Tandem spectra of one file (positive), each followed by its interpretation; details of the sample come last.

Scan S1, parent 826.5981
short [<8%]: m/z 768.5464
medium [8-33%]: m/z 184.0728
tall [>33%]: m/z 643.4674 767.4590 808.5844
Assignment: A weak lead: PC 38:4;O, C46H84NO9P, [M+H]+. This scan alone may not settle the call. It comes off at 334 s.

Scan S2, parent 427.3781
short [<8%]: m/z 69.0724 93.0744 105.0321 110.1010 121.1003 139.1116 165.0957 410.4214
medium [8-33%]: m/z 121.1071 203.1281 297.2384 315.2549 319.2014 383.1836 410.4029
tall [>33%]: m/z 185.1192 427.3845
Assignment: Composition C26H51O4+; not identified further. This scan alone may not settle the call. It comes off at 347 s.

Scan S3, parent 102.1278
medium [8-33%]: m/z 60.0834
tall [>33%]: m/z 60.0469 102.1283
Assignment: Ion formula probably C6H16N+. It comes off at 456 s.

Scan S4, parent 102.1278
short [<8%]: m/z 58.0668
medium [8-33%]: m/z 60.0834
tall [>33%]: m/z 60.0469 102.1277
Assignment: Ion formula probably C6H16N+. It comes off at 466 s.

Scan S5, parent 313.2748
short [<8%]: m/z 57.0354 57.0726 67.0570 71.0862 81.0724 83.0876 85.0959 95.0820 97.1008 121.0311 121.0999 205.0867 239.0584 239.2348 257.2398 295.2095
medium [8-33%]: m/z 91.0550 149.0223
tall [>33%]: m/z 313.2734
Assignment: Composition C19H37O3+; not identified further. Possibly formed in the source. It comes off at 479 s.

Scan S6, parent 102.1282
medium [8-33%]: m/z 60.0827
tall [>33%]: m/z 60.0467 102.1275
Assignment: Ion formula probably C6H16N+. It comes off at 481 s.

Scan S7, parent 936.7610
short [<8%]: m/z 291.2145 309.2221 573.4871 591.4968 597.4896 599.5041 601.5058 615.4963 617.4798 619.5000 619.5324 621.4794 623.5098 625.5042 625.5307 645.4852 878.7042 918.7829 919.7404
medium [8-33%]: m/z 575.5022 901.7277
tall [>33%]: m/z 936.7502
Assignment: Ion formula probably C59H102NO7+. It comes off at 551 s.

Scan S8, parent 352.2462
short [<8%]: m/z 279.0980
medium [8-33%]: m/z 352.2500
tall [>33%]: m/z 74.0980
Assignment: Ion formula probably C20H34NO4+. This scan alone may not settle the call. It comes off at 650 s.

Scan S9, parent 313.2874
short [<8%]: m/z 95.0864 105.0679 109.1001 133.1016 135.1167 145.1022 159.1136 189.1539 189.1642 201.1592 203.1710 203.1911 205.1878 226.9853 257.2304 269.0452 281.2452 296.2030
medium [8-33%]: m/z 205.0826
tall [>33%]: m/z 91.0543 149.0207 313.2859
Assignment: Low-mass fragments fit 135.1167 C10H15+, 133.1016 C10H13+, 95.0864 C7H11+, 91.0543 C7H7+. Possible markers: 91.0543 (benzyl or tropylium). It comes off at 658 s.

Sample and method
Study design: Serum from people with fatty liver disease (NAFLD/NASH) was collected at baseline and after 1 and 12 months of subcutaneous leptin treatment. The study asks how the serum metabolome changes during leptin administration.
Method: positive mode QTOF
Run type: pooled QC
Title: Metabolomics Workbench ST000677 - GNPS - Nonalcoholic steatohepatitis (NASH) changes with S.Q. Leptin administrations
